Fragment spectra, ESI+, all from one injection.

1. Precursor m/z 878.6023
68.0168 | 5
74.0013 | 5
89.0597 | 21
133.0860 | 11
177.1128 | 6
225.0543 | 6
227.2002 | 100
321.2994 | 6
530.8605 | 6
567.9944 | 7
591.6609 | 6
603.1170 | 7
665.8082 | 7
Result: Likely CCCCCCCCCCCC(=O)OCCOCCOCCOCCOCCOCCOCCOCCOCCOCCOCCOCCOCCOCCOCCO or a close isomer (C42H84O17, [M+NH4]+). Class: Fatty Acyls. Confidence 0.72. Retention 6.7 min.
Structure candidates for C42H84O17 [M+NH4]+, most likely first: 72% CCCCCCCCCCCC(=O)OCCOCCOCCOCCOCCOCCOCCOCCOCCOCCOCCOCCOCCOCCOCCO; 28% none of these
Peak formulas, by exact mass: 89.0597 C4H9O2+; 133.0860 C6H13O3+; 177.1128 C8H17O4+; 225.0543 C14H9O3+; 227.2002 C14H27O2+

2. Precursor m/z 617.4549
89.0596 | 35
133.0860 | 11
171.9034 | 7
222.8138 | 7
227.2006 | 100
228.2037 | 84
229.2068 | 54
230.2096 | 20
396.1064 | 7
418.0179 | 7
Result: By mass alone: 133.0860 C6H13O3+, 89.0596 C4H9O2+. Formula: undetermined. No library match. Retention 6.8 min.

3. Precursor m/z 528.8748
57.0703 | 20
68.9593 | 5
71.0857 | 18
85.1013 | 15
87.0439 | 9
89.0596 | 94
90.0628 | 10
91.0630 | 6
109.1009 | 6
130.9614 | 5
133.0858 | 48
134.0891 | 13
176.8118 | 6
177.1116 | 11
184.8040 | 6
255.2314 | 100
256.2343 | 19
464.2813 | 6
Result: By mass alone: 133.0858 C6H13O3+, 109.1009 C8H13+, 89.0596 C4H9O2+, 87.0439 C4H7O2+, 85.1013 C6H13+, 71.0857 C5H11+, 57.0703 C4H9+. Formula: undetermined. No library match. Retention 7.3 min.

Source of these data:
Source given for the study: environmental samples
Mass spectrometer: Q Exactive
Preparation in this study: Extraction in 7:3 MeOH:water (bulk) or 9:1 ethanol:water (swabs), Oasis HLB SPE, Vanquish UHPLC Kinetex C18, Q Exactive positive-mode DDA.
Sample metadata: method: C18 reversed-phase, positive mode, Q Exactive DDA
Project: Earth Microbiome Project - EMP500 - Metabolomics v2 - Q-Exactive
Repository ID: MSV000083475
